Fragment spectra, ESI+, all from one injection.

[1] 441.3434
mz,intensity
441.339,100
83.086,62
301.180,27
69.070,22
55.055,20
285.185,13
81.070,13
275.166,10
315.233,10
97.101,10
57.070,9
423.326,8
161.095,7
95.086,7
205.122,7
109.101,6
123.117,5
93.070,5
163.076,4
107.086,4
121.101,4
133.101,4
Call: Fragments with one fitting formula: 123.117 C9H15+, 109.101 C8H13+, 107.086 C8H11+, 97.101 C7H13+, 95.086 C7H11+, 93.070 C7H9+, 83.086 C6H11+, 81.070 C6H9+, 69.070 C5H9+, 57.070 C4H9+, 55.055 C4H7+. RT 709 s.

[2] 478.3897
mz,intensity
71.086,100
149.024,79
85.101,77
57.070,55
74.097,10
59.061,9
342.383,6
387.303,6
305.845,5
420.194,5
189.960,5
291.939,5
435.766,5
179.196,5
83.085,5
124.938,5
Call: Likely formula C29H48O4 ([M+NH4]+, ion C29H52NO4+). Confidence 0.90. RT 806 s.
Annotated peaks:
m/z 149.024 C8H5O3+
m/z 85.101 C6H13+
m/z 83.085 C6H11+
m/z 71.086 C5H11+
m/z 57.070 C4H9+
Candidates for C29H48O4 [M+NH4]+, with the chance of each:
1-O-decyl 2-O-undecyl benzene-1,2-dicarboxylate, CCCCCCCCCCCOC(=O)c1ccccc1C(=O)OCCCCCCCCCC 0.16
CC(C)CCCCCCCCOC(=O)c1ccccc1C(=O)OCCCCCCCC(C)C 0.04
something else 0.80

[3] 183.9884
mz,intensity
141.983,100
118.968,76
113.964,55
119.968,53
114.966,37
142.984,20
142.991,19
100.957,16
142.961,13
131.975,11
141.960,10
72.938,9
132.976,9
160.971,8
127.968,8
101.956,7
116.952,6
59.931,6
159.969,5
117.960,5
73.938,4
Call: Likely inorganic or metal-containing ion. Confidence 0.80. RT 847 s.

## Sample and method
MS platform: Q Exactive
Study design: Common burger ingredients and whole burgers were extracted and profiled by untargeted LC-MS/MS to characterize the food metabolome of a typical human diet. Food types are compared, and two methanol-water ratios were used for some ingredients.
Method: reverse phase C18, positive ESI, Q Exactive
Extract: methanol-water 1:1
Material: Pickles
Data set: Burger ingredients common human diet
